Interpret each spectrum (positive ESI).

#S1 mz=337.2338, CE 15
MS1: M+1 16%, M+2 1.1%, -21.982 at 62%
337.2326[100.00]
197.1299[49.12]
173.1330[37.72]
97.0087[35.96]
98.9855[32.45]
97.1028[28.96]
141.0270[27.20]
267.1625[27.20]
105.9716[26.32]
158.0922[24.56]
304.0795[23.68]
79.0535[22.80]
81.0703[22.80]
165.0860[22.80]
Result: Ion formula C18H34NaO4+; adduct and structure open. Another ion of the same compound would help confirm this. Retention time: 31.7 min.

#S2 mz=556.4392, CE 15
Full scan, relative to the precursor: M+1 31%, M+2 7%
89.0607[100.00] C4H9O2+
133.0854[63.09] C6H13O3+
539.4070[43.38] C28H59O9+ (NH3 lost)
227.1972[27.95] C14H27O2+
398.9898[23.90]
136.0621[18.73]
227.2041[16.13]
535.6202[13.82]
159.0824[13.24]
528.4062[12.96]
356.2284[11.81] C15H34NO8+
57.0684[10.94] C4H9+
177.1141[10.92]
395.1975[10.66]
Result: Tentative composition C28H62NO9+. (p = 0.52). Retention time: 31.7 min.
Possible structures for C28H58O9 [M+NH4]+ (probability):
0.50 Octaethylene glycol monododecyl ether, CCCCCCCCCCCCOCCOCCOCCOCCOCCOCCOCCOCCO
0.50 something else

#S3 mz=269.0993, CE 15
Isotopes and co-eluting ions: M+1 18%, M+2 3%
269.0989[100.00] C17H17OS+ (precursor)
241.0673[98.93] C15H13OS+ (C2H4 lost)
213.0363[77.10] C13H9OS+ (C4H8 lost)
225.0373[43.60] C14H9OS+ (C3H8 lost)
184.0343[39.14]
197.0419[34.81] C13H9S+ (C4H8O lost)
226.0436[18.38]
212.0281[16.39]
240.0597[14.54]
253.0683[12.24] C16H13OS+ (CH4 lost)
214.0402[10.38]
152.0627[9.31]
242.0708[9.28]
193.0639[6.57] C14H9O+ (C3H8S lost)
Result: Tentative composition C17H17OS+. This spectrum alone may not be enough to confirm it. (p = 0.69). Retention time: 31.8 min.
Possible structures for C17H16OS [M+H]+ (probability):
0.48 2,4-Diethyl-thioxanthen-9-one, CCc1cc(CC)c2sc3ccccc3c(=O)c2c1
0.52 something else

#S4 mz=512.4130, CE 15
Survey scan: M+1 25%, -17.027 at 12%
136.0610[100.00]
495.3873[77.10] C26H55O8+ (NH3 lost)
89.0597[50.73] C4H9O2+
422.4677[38.92]
133.0870[33.69] C6H13O3+
300.8836[28.93]
495.9371[25.61]
298.9281[24.27]
327.2009[22.68] C14H31O8+
227.2022[20.30] C14H27O2+
243.1150[19.36]
282.8774[17.27]
312.0488[15.77]
330.0630[15.33]
Result: Tentative composition C26H58NO8+. (p = 0.57). Retention time: 31.7 min.

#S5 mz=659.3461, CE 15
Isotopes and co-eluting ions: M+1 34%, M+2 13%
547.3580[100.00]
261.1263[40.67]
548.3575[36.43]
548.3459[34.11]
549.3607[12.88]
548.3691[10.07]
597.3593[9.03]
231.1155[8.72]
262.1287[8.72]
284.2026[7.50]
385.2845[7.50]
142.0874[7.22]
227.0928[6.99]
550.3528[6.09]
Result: Small ions: 142.0874 C7H12NO2+. Ranked ion formulas (unconfirmed): C40H48N2NaO5+, score 0.20. Retention time: 31.9 min.

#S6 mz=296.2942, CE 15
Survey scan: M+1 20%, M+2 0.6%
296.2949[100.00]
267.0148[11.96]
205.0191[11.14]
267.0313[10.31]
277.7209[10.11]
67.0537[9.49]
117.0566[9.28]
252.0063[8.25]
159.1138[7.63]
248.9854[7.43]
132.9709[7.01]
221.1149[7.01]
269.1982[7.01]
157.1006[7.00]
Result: Tentative composition C19H38NO+. This spectrum alone may not be enough to confirm it. Retention time: 31.9 min.

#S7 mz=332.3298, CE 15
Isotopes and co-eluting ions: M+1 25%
332.3288[100.00] C23H42N+ (precursor)
240.2683[72.12] C16H34N+ (C7H8 lost)
91.0543[44.21] C7H7+
241.2671[29.88]
240.2750[16.52]
73.0279[10.80]
136.9341[10.80]
107.0496[10.50]
58.0649[10.03] C3H8N+
299.0431[9.53]
240.1305[9.25]
138.9170[8.74]
121.0294[8.23]
206.9444[7.97]
Result: Tentatively Benzyl-dimethyl-tetradecylammonium, CCCCCCCCCCCCCC[N+](C)(C)Cc1ccccc1 or a related isomer (C23H42N, [M]+). (p = 0.62). Retention time: 31.9 min.
Possible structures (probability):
0.62 Benzyl-dimethyl-tetradecylammonium, CCCCCCCCCCCCCC[N+](C)(C)Cc1ccccc1 as [M]+
0.04 N-benzylhexadecan-1-amine, CCCCCCCCCCCCCCCCNCc1ccccc1 as [M+H]+
0.04 Piptamine(antibiotic), CCCCCCCCCCCCCCCN(C)Cc1ccccc1 as [M+H]+
0.30 something else

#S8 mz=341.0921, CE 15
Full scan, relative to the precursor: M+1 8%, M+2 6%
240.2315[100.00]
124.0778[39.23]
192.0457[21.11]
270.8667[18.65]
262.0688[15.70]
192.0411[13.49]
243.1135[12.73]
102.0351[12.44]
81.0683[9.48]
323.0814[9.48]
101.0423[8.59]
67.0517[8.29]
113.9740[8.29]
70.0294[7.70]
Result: Losses from the precursor: H3PO4 to 243.1135. Small ions: 70.0294 C3H4NO+. Retention time: 31.9 min.

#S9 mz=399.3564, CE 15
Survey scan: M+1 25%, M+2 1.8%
296.2937[100.00] C19H38NO+
297.2971[34.79]
Result: [M+H]+ of C23H46N2O3; probably pendecamaine, CCCCCCCCCCCCCCCC(=O)NCCC[N+](C)(C)CC(=O)[O-] or a near isomer. Likely class: Carboxylic acids and derivatives. (p = 0.80). Retention time: 31.9 min.
Possible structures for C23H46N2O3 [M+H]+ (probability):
0.80 pendecamaine, CCCCCCCCCCCCCCCC(=O)NCCC[N+](C)(C)CC(=O)[O-]
0.20 something else

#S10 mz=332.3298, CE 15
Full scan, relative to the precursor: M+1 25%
240.2666[100.00] C16H34N+ (C7H8 lost)
332.3298[94.97] C23H42N+ (precursor)
91.0546[58.50] C7H7+
92.0596[24.22]
288.8886[21.88]
241.2707[18.36]
171.0507[16.02]
217.0470[14.06]
242.2738[13.67]
109.0990[13.28] C8H13+
168.0960[10.94]
147.0438[10.55]
150.0280[10.16]
191.1630[10.16]
Result: Tentatively Benzyl-dimethyl-tetradecylammonium, CCCCCCCCCCCCCC[N+](C)(C)Cc1ccccc1 or a related isomer (C23H42N, [M]+). Likely class: Benzene and substituted derivatives. (p = 0.62). Retention time: 31.8 min.
Possible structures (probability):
0.62 Benzyl-dimethyl-tetradecylammonium, CCCCCCCCCCCCCC[N+](C)(C)Cc1ccccc1 as [M]+
0.06 N-benzylhexadecan-1-amine, CCCCCCCCCCCCCCCCNCc1ccccc1 as [M+H]+
0.04 Piptamine(antibiotic), CCCCCCCCCCCCCCCN(C)Cc1ccccc1 as [M+H]+
0.28 something else

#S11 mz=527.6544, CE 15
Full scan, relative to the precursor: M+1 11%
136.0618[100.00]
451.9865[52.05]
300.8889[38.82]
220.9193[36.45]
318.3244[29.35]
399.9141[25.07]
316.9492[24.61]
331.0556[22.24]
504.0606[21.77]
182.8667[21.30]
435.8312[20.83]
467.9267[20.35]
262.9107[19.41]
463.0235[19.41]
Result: Likely multiply charged ion. Another ion of the same compound would help confirm this. (p = 0.90). Retention time: 31.9 min.

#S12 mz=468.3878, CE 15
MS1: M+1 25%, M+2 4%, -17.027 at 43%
89.0600[100.00]
283.1687[49.10]
451.3582[38.87] C24H51O7+ (NH3 lost)
288.9195[20.50]
133.0127[20.48] C4H5O5+
177.1083[20.14]
113.1308[16.96] C8H17+
128.0706[15.89]
133.0858[14.14]
161.0589[13.78]
161.0978[11.30]
122.0350[9.54]
367.2278[9.54]
284.1754[8.83]
Result: Tentative composition C24H54NO7+. This spectrum alone may not be enough to confirm it. (p = 0.84). Retention time: 31.8 min.
Possible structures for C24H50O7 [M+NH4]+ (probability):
0.11 CCCCCCCCCCOCC(C)OCC(C)OCCOCCOCCOCCO (in silico)
0.89 something else

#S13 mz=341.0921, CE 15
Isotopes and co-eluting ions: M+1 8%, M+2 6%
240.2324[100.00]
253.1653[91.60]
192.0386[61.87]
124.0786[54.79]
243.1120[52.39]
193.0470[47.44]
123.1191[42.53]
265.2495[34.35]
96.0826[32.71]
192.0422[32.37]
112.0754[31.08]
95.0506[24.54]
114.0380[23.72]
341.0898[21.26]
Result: Small ions: 95.0506 C6H7O+. Retention time: 31.9 min.

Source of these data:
Mass spectrometer: Waters SYNAPT G2-S
